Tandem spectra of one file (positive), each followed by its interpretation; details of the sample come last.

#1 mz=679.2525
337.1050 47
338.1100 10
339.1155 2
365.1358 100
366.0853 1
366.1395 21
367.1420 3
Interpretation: Formula candidates: C40H39O10+ 0.14. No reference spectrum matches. tR 6 s.

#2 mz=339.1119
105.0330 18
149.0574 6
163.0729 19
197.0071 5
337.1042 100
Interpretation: [M+Na]+ of C18H18O5; best candidate, uncertain: Diethylene glycol dibenzoate, O=C(OCCOCCOC(=O)c1ccccc1)c1ccccc1. The selected precursor is its M+2 isotope peak. tR 9 s.

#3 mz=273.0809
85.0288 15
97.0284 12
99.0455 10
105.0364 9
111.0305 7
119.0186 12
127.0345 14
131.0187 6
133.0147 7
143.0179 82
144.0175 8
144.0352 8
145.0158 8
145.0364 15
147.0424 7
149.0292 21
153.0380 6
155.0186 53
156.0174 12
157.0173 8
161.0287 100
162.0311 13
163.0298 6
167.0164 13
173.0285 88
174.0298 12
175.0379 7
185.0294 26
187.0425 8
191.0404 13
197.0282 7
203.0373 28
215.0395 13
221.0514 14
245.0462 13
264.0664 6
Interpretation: Formula candidates: C7H14N4NaO6+ 0.08. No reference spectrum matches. tR 16 s.

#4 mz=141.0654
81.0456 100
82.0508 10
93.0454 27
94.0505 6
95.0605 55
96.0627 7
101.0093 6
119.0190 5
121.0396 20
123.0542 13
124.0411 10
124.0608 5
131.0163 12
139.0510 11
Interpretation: [M+H]+ of C6H8N2O2; best candidate, uncertain: imidazole propionate, O=C(O)CCc1c[nH]cn1. tR 16 s.
Ranked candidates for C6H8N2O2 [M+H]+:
  imidazole propionate, O=C(O)CCc1c[nH]cn1: 67%
  something else: 33%
Annotated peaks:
  124.0411: C6H6NO2+ loss of NH3
  123.0542: C6H7N2O+ loss of H2O
  95.0605: C5H7N2+ loss of CH2O2
  93.0454: C5H5N2+ loss of CH4O2
  81.0456: C4H5N2+ loss of C2H4O2

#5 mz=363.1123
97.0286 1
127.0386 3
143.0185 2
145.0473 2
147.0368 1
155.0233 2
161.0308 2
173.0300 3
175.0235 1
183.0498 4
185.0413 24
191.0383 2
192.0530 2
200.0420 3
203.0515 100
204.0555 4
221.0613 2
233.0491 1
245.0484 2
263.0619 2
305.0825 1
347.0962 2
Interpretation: Formula candidates: C16H19N4O4S+ 0.32. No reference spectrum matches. tR 17 s.

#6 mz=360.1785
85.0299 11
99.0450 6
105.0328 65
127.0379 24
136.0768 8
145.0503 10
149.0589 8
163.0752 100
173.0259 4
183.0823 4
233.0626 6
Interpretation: [M+NH4]+ of C20H22O5; a weak lead is Di(propylene glycol) dibenzoate, CC(COCC(C)OC(=O)c1ccccc1)OC(=O)c1ccccc1 or something close to it. tR 19 s.
Ranked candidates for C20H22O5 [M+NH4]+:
  Di(propylene glycol) dibenzoate, CC(COCC(C)OC(=O)c1ccccc1)OC(=O)c1ccccc1: 31%
  2-(2-benzoyloxypropoxy)propyl benzoate, CC(COC(=O)c1ccccc1)OCC(C)OC(=O)c1ccccc1: 17%
  2-(1-benzoyloxypropan-2-yloxy)propyl benzoate, CC(COC(=O)c1ccccc1)OC(C)COC(=O)c1ccccc1: 9%
  3-(3-benzoyloxypropoxy)propyl benzoate, O=C(OCCCOCCCOC(=O)c1ccccc1)c1ccccc1: 5%
  something else: 38%
Annotated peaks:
  183.0823: C13H11O+ loss of C7H15NO4
  163.0752: C10H11O2+ loss of C10H15NO3
  149.0589: C9H9O2+
  145.0503: C6H9O4+
  127.0379: C6H7O3+
  105.0328: C7H5O+
  99.0450: C5H7O2+
  85.0299: C4H5O2+

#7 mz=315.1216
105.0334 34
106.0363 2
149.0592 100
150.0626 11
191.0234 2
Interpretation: [M+H]+ of C18H18O5, probably Diethylene glycol dibenzoate, O=C(OCCOCCOC(=O)c1ccccc1)c1ccccc1. A better scan would help confirm this. tR 30 s.
Ranked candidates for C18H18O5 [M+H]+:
  Diethylene glycol dibenzoate, O=C(OCCOCCOC(=O)c1ccccc1)c1ccccc1: 80%
  something else: 20%
Annotated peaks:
  149.0592: C9H9O2+ (*CCOC(=O)c1ccccc1)
  105.0334: C7H5O+ benzoyl

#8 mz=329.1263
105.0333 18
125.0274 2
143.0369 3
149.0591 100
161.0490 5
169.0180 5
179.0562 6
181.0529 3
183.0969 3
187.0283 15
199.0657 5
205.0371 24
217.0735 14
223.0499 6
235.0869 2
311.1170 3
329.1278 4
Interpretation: Formula candidates: C13H21N4O4S+ 0.11. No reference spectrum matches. tR 57 s.

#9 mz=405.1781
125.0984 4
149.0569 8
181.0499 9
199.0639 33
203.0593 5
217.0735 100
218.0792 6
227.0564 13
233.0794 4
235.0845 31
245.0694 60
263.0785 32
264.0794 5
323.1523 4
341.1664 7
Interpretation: Formula candidates: C19H25N4O6+ 0.15. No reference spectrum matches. tR 58 s.

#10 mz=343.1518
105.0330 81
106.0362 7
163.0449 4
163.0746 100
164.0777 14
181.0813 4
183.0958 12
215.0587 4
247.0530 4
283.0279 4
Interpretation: [M+H]+ of C20H22O5; a weak lead is Di(propylene glycol) dibenzoate, CC(COCC(C)OC(=O)c1ccccc1)OC(=O)c1ccccc1 or something close to it. A better scan would help confirm this. tR 72 s.
Ranked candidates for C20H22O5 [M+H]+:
  Di(propylene glycol) dibenzoate, CC(COCC(C)OC(=O)c1ccccc1)OC(=O)c1ccccc1: 44%
  3-(3-benzoyloxypropoxy)propyl benzoate, O=C(OCCCOCCCOC(=O)c1ccccc1)c1ccccc1: 20%
  2-(2-benzoyloxypropoxy)propyl benzoate, CC(COC(=O)c1ccccc1)OCC(C)OC(=O)c1ccccc1: 12%
  3-(2-benzoyloxypropoxy)propyl benzoate, CC(COCCCOC(=O)c1ccccc1)OC(=O)c1ccccc1: 9%
  something else: 15%
Annotated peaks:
  163.0746: C10H11O2+ loss of C10H12O3
  105.0330: C7H5O+

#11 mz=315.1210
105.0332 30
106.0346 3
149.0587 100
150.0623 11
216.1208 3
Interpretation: [M+H]+ of C18H18O5, probably Diethylene glycol dibenzoate, O=C(OCCOCCOC(=O)c1ccccc1)c1ccccc1. A better scan would help confirm this. tR 94 s.
Ranked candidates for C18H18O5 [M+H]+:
  Diethylene glycol dibenzoate, O=C(OCCOCCOC(=O)c1ccccc1)c1ccccc1: 82%
  something else: 18%
Annotated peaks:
  149.0587: C9H9O2+ (*CCOC(=O)c1ccccc1)
  105.0332: C7H5O+ benzoyl

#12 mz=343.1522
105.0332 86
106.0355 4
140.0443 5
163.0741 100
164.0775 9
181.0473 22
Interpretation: [M+H]+ of C20H22O5; best candidate, uncertain: Di(propylene glycol) dibenzoate, CC(COCC(C)OC(=O)c1ccccc1)OC(=O)c1ccccc1. Class: Benzene and substituted derivatives. tR 103 s.
Ranked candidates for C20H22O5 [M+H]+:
  Di(propylene glycol) dibenzoate, CC(COCC(C)OC(=O)c1ccccc1)OC(=O)c1ccccc1: 60%
  2-(2-benzoyloxypropoxy)propyl benzoate, CC(COC(=O)c1ccccc1)OCC(C)OC(=O)c1ccccc1: 11%
  3-(3-benzoyloxypropoxy)propyl benzoate, O=C(OCCCOCCCOC(=O)c1ccccc1)c1ccccc1: 10%
  2-(1-benzoyloxypropan-2-yloxy)propyl benzoate, CC(COC(=O)c1ccccc1)OC(C)COC(=O)c1ccccc1: 9%
  something else: 10%
Annotated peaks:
  163.0741: C10H11O2+ loss of C10H12O3
  105.0332: C7H5O+

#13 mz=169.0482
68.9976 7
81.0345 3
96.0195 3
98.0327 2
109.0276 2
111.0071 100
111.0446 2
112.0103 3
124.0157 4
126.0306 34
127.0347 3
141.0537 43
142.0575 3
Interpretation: [M+H]+ of C8H8O4; best candidate, uncertain: 2,6-Dimethoxyquinone, COC1=CC(=O)C=C(OC)C1=O. Class: Organooxygen compounds. tR 106 s.
Ranked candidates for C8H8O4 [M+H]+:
  2,6-Dimethoxyquinone, COC1=CC(=O)C=C(OC)C1=O: 60%
  2,5-Dimethoxy-1,4-benzoquinone, COC1=CC(=O)C(OC)=CC1=O: 14%
  4,5-dimethoxycyclohexa-3,5-diene-1,2-dione, COC1=CC(=O)C(=O)C=C1OC: 5%
  3,5-dimethoxycyclohexa-3,5-diene-1,2-dione, COC1=CC(=O)C(=O)C(OC)=C1: 4%
  something else: 17%
Annotated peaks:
  141.0537: C7H9O3+ loss of CO
  111.0071: C5H3O3+ loss of C3H6O
  68.9976: C3HO2+ loss of C5H8O2

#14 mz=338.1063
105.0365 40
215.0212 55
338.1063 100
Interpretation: Ion formula probably C18H18NaO5+. The selected precursor is its M+1 isotope peak. tR 123 s.

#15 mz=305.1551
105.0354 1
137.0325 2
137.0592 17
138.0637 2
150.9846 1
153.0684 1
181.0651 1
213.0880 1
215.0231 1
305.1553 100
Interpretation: [M+Na]+ of C12H26O7, probably Hexaethylene glycol, OCCOCCOCCOCCOCCOCCO. Another ion of the same compound would help confirm this. tR 124 s.
Annotated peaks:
  305.1553: C12H26NaO7+ precursor
  150.9846: CH4NaO7+ loss of C11H22
  105.0354: C7H5O+

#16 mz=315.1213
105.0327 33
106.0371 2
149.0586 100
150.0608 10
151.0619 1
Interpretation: [M+H]+ of C18H18O5, probably Diethylene glycol dibenzoate, O=C(OCCOCCOC(=O)c1ccccc1)c1ccccc1. A better scan would help confirm this. tR 125 s.
Ranked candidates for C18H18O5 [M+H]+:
  Diethylene glycol dibenzoate, O=C(OCCOCCOC(=O)c1ccccc1)c1ccccc1: 80%
  something else: 20%
Annotated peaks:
  149.0586: C9H9O2+ (*CCOC(=O)c1ccccc1)
  105.0327: C7H5O+ benzoyl

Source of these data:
Sample origin: Homo sapiens
MS platform: maXis
Study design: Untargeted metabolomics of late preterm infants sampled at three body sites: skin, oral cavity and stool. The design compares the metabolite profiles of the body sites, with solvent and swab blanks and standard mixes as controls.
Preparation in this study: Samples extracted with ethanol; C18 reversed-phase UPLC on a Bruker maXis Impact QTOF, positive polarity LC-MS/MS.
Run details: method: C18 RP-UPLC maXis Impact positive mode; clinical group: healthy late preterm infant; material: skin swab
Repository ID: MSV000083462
